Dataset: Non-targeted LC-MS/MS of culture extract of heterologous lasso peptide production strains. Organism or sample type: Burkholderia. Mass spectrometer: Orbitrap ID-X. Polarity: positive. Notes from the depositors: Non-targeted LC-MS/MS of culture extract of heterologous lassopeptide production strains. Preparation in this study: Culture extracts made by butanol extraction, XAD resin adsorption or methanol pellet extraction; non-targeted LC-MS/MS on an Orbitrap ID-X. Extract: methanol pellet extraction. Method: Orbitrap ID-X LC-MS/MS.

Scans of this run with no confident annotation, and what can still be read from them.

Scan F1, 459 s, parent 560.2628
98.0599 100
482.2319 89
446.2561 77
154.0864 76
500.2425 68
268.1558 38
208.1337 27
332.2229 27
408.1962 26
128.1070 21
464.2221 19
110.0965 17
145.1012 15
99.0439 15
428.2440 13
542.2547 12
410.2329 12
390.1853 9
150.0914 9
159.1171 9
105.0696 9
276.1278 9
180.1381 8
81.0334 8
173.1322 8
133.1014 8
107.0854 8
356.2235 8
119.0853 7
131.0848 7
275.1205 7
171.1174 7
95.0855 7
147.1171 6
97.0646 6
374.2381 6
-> Likely formula C27H42ClNO9 ([M+H]+, ion C27H43ClNO9+). Class: Fatty Acyls.
Ranked candidates for C27H42ClNO9 [M+H]+: CC(=O)OC(C)C=CC(=O)NC1CC(C)C(CC=C(C)C=CC2OC(C)(O)C(O)C(O)(CCl)C2O)OC1C (in silico) (0.10); not listed (0.90)
Peak formulas, by exact mass: 81.0334: C5H5O+; 95.0855: C7H11+; 97.0646: C6H9O+; 98.0599: C5H8NO+; 99.0439: C5H7O2+; 105.0696: C8H9+; 107.0854: C8H11+; 110.0965: C7H12N+; 119.0853: C9H11+; 128.1070: C7H14NO+; 131.0848: C10H11+; 133.1014: C10H13+; 145.1012: C11H13+; 147.1171: C11H15+; 150.0914: C9H12NO+; 154.0864: C8H12NO2+; 159.1171: C12H15+; 171.1174: C13H15+; 173.1322: C13H17+; 180.1381: C11H18NO+; 208.1337: C12H18NO2+; 275.1205: C17H20ClO+; 332.2229: C20H30NO3+; 410.2329: C25H32NO4+; 428.2440: C25H34NO5+; 482.2319: C25H37ClNO6+; 500.2425: C25H39ClNO7+

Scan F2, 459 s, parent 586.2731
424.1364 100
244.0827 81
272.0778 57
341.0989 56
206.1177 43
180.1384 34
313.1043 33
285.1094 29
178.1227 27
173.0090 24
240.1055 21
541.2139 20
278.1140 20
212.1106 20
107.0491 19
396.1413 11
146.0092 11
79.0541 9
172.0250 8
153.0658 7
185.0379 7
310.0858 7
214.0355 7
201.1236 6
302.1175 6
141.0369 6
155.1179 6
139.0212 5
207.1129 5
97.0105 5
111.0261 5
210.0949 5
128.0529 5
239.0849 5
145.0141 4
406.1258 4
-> Neutral losses: C2H7N to 541.2139. Small ions: 155.1179 C8H15N2O+, 153.0658 C7H9N2O2+, 107.0491 C7H7O+, 79.0541 C6H7+. No formula scored well. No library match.

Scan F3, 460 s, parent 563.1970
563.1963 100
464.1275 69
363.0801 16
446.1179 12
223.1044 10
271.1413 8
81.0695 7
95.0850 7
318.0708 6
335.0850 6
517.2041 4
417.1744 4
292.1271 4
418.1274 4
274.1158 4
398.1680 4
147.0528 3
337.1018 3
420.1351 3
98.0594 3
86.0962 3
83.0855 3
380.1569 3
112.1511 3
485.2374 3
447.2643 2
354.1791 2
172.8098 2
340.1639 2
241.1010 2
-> [M+Na]+ of C24H36N4O6S2; probably Romidepsin, CC=C1NC(=O)C2CSSCCC=CC(CC(=O)NC(C(C)C)C(=O)N2)OC(=O)C(C(C)C)NC1=O or a near isomer.
Ranked candidates for C24H36N4O6S2 [M+Na]+: Romidepsin, CC=C1NC(=O)C2CSSCCC=CC(CC(=O)NC(C(C)C)C(=O)N2)OC(=O)C(C(C)C)NC1=O (0.25); CC=C1NC(=O)C2CSSCCC=CC(COC(=O)C(C(C)C)NC1=O)C(=O)NC(C(C)C)C(=O)N2 (0.04); not listed (0.71)
Peak formulas, by exact mass: 81.0695: C6H9+; 83.0855: C6H11+; 86.0962: C5H12N+; 95.0850: C7H11+; 98.0594: C5H8NO+; 147.0528: C6H8N2NaO+; 271.1413: C14H20N2NaO2+; 274.1158: C12H17N3NaO3+; 292.1271: C12H19N3NaO4+; 446.1179: C19H25N3NaO4S2+; 464.1275: C19H27N3NaO5S2+; 563.1963: C24H36N4NaO6S2+ precursor

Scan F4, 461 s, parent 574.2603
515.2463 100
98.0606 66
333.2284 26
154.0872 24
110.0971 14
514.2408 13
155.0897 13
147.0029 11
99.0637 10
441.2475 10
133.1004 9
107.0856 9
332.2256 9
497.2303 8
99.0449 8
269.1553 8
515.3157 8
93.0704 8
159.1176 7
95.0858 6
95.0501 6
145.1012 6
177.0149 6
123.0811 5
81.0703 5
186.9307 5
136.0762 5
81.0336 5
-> Ion formula probably C28H43ClNO9+. What was isolated is the M+2 isotope of that ion.

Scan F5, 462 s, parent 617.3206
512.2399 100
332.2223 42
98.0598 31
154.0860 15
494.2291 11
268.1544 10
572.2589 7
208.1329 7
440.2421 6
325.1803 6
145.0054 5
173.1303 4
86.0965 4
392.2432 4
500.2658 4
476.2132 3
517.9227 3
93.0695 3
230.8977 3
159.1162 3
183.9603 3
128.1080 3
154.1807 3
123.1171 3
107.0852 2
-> Small ions: 154.0860 C8H12NO2+, 98.0598 C5H8NO+. Formula candidates: C29H50N2O10P+ (score 0.17, explains 84%); C34H46N2NaO7+ (score 0.11, explains 87%). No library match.

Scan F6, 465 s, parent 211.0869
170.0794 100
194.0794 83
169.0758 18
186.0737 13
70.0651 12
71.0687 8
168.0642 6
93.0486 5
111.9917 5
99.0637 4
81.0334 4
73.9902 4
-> Composition C13H11N2O+; not identified further. Much of the strong signal is not assigned to this ion.

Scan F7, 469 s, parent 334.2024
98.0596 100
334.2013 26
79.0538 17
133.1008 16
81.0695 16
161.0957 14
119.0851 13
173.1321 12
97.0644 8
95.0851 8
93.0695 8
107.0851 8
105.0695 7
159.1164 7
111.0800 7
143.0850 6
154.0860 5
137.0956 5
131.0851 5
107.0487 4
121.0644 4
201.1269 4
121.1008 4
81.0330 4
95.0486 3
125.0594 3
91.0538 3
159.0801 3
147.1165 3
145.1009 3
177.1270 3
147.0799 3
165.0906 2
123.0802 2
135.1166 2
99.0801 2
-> Likely formula C19H27NO4 ([M+H]+, ion C19H28NO4+).
Peak formulas, by exact mass: 79.0538: C6H7+; 81.0695: C6H9+; 93.0695: C7H9+; 95.0851: C7H11+; 97.0644: C6H9O+; 98.0596: C5H8NO+; 105.0695: C8H9+; 107.0487: C7H7O+; 107.0851: C8H11+; 111.0800: C7H11O+; 119.0851: C9H11+; 121.0644: C8H9O+; 131.0851: C10H11+; 133.1008: C10H13+; 137.0956: C9H13O+; 143.0850: C11H11+; 154.0860: C8H12NO2+; 159.1164: C12H15+; 161.0957: C11H13O+; 173.1321: C13H17+; 334.2013: C19H28NO4+ precursor

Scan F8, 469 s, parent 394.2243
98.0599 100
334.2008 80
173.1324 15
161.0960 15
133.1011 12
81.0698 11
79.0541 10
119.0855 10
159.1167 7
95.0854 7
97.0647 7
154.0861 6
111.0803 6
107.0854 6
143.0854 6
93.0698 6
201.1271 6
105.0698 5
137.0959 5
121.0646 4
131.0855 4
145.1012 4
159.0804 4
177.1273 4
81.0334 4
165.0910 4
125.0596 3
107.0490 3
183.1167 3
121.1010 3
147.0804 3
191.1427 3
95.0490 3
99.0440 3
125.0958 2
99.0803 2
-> Likely Spliceostatin G, CC(=O)OC(C)C=CC(=O)NC1CC(C)C(CC=C(C)C=CC(=O)O)OC1C (C21H31NO6, [M+H]+).
Ranked candidates for C21H31NO6 [M+H]+: Spliceostatin G, CC(=O)OC(C)C=CC(=O)NC1CC(C)C(CC=C(C)C=CC(=O)O)OC1C (0.72); not listed (0.28)
Peak formulas, by exact mass: 79.0541: C6H7+; 81.0698: C6H9+; 93.0698: C7H9+; 95.0854: C7H11+; 97.0647: C6H9O+; 98.0599: C5H8NO+; 105.0698: C8H9+; 107.0854: C8H11+; 111.0803: C7H11O+; 119.0855: C9H11+; 121.0646: C8H9O+; 131.0855: C10H11+; 133.1011: C10H13+; 137.0959: C9H13O+; 143.0854: C11H11+; 154.0861: C8H12NO2+; 159.1167: C12H15+; 161.0960: C11H13O+; 173.1324: C13H17+; 201.1271: C14H17O+; 334.2008: C19H28NO4+
